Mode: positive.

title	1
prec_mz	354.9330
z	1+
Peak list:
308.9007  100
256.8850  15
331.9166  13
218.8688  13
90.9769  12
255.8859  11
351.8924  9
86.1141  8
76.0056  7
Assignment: Reads as inorganic or metal-containing ion. (p = 0.80). RT 712 s.

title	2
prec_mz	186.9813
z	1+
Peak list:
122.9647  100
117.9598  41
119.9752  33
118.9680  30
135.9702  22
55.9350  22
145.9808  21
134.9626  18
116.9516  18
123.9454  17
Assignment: Reads as inorganic or metal-containing ion. (p = 0.80). RT 712 s.

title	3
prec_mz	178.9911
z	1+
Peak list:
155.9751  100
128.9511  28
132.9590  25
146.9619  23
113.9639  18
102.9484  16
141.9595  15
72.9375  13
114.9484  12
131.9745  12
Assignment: Reads as inorganic or metal-containing ion. (p = 0.80). RT 712 s.

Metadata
Organism or sample type: Mus musculus
MS platform: Q Exactive
Preparation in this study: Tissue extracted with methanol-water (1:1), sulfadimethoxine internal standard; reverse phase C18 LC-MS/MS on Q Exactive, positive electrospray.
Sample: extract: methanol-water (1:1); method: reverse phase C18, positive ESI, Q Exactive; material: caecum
Data set: ABX 3D Mouse Plates 1-16
Repository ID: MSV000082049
